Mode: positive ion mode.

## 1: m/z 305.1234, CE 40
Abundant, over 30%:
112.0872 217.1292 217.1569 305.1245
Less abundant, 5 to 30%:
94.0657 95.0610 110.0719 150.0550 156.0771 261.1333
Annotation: No formula scored well. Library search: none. RT 5.7 min.

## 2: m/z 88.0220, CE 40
Abundant, over 30%:
58.9958 [C2H3S+ (loss of CH3N)] 88.0221 [C3H6NS+ precursor]
Less abundant, 5 to 30%:
61.0112 [C2H5S+ (loss of HCN)] 70.0660
Annotation: Best ion formula, uncertain: C3H6NS+. RT 5.9 min.

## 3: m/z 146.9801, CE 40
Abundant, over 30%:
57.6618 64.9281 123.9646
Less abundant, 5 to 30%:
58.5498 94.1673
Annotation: Reads as inorganic or metal-containing ion. RT 6.0 min.

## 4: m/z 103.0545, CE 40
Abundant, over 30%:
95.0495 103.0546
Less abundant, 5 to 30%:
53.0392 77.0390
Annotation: Composition C8H7+; not identified further. RT 6.7 min.

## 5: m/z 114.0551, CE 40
Abundant, over 30%:
69.0472 70.0658 [C4H8N+ (loss of CO2)]
Less abundant, 5 to 30%:
64.0474 69.0162 97.0849
Annotation: Best ion formula, uncertain: C5H8NO2+. RT 6.8 min.
Chance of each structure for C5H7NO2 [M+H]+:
3,4-Dihydro-2H-pyrrole-5-carboxylic acid, O=C(O)C1=NCCC1 (11%)
not listed (89%)

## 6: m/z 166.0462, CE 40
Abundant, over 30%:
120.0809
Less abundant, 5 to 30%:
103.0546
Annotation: No formula scored well. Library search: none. The spectrum may be mixed. RT 6.9 min.

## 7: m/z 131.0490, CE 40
Abundant, over 30%:
103.0545 [C8H7+ (loss of CO)]
Less abundant, 5 to 30%:
62.7632 67.7868 77.0771
Annotation: C9H7O+; most likely C9H6O as [M+H]+. No structure assigned. A better scan would help confirm this. RT 6.9 min.
Chance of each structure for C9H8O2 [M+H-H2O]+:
Cinnamic acid, O=C(O)C=Cc1ccccc1 (10%)
not listed (90%)

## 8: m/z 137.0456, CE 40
Abundant, over 30%:
137.0457 [C5H5N4O+ precursor]
Less abundant, 5 to 30%:
110.0354 [C4H4N3O+ (loss of HCN)] 119.0356 [C5H3N4+ (loss of H2O)] 133.8414
Annotation: Likely Allopurinol, Oc1ncnc2n[nH]cc12 or a close isomer (C5H4N4O, [M+H]+). Class: Pyrazolopyrimidines. RT 7.4 min.
Chance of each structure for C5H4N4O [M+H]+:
Allopurinol, Oc1ncnc2n[nH]cc12 (44%)
Hypoxanthine, Oc1ncnc2nc[nH]c12 (4%)
not listed (52%)

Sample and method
Instrument: Thermo Q Exactive Orbitrap
Run type: medium control
Treatment: untreated
Material: DMEM with 10% fetal bovine serum
This injection: chromatography: HILIC; SeQuant ZIC-pHILIC 5um polymer, 150x2.1mm; group: NT
Dataset: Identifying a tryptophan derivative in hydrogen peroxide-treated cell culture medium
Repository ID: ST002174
